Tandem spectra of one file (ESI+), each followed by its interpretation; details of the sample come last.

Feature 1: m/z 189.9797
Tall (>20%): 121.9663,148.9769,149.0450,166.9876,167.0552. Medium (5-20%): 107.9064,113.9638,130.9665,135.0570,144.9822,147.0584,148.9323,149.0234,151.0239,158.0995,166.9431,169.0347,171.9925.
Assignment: Reads as inorganic or metal-containing ion. Retention time: 618 s.

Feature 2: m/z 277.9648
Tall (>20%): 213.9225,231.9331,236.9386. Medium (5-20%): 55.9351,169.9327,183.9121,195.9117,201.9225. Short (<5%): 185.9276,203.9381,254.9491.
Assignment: Reads as inorganic or metal-containing ion. Retention time: 614 s.

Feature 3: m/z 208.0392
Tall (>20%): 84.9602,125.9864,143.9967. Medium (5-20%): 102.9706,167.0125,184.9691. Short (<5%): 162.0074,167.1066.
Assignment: Reads as calcium adduct ion (CaC7H10N3O2+). Retention time: 621 s.

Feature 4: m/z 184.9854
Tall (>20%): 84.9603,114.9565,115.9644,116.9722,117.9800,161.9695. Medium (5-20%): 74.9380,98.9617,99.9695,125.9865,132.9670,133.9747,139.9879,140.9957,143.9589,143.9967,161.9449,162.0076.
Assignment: Reads as inorganic or metal-containing ion. Retention time: 617 s.

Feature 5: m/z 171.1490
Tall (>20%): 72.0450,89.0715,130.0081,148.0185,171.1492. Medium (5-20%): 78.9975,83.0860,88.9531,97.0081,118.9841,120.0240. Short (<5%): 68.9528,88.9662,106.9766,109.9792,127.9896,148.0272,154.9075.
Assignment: Tentatively 3-Cyclohexyl-1,1-dimethylurea, CN(C)C(=O)NC1CCCCC1 (C9H18N2O, [M+H]+). Retention time: 615 s.

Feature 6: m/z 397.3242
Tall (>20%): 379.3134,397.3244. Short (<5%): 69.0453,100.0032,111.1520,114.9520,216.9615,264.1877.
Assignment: By mass alone: 100.0032 C3H2NO3+, 69.0453 C3H5N2+. No confident formula. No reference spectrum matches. Retention time: 621 s.

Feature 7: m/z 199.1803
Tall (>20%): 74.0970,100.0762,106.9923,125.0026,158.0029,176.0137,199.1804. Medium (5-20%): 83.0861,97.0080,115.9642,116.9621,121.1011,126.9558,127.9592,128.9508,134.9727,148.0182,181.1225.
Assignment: Best ion formula, uncertain: C11H23N2O+. Some main peaks are unassigned, so the spectrum may be mixed. Retention time: 617 s.

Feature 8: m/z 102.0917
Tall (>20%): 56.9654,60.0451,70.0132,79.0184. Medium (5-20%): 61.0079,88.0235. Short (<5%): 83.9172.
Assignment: Best ion formula, uncertain: C5H12NO+. Another ion of the same compound would help confirm this. Some main peaks are unassigned, so the spectrum may be mixed. Retention time: 616 s.

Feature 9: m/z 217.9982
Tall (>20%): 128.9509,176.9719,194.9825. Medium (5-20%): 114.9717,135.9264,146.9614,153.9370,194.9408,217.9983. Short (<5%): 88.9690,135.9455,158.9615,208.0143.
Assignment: Reads as inorganic or metal-containing ion. Retention time: 618 s.

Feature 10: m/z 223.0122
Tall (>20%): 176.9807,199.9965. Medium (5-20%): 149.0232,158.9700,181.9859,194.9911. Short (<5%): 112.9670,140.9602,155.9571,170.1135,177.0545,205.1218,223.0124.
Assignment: Reads as metal adduct ion. Retention time: 618 s.

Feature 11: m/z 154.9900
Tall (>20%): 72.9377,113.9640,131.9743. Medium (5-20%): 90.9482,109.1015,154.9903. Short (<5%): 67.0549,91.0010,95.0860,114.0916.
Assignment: Reads as inorganic or metal-containing ion. Retention time: 614 s.

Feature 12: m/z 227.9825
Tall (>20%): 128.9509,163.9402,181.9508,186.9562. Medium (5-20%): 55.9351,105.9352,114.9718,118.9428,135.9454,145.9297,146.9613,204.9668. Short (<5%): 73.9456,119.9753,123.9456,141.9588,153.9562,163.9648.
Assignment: Reads as inorganic or metal-containing ion. Retention time: 613 s.

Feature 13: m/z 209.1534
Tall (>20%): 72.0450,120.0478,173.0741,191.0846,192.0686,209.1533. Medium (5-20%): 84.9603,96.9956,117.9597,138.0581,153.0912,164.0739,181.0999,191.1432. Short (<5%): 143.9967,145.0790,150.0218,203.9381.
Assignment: Composition C13H21O2+; not identified further. A better scan would help confirm this. Some main peaks are unassigned, so the spectrum may be mixed. Retention time: 614 s.

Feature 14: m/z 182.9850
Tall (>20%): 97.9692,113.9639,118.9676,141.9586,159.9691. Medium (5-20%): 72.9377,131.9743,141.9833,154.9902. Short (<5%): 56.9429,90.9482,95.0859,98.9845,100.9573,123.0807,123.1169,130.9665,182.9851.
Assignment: Reads as iron adduct ion (FeC5H7N2O2+). Retention time: 614 s.

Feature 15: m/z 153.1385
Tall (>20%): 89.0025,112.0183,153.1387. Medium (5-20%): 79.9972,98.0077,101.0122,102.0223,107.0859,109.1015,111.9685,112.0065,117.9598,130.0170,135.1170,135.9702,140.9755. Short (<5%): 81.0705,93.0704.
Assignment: Composition C9H17N2+; not identified further. Another ion of the same compound would help confirm this. Some main peaks are unassigned, so the spectrum may be mixed. Retention time: 615 s.

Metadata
Source: Spodoptera frugiperda fed on Gossypium (cotton)
Instrument: Q Exactive
Preparation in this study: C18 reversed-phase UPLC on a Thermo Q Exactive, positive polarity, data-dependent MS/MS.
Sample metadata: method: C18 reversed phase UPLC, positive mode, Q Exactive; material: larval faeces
Dataset: Massive Cotton pos gutcontent faeces
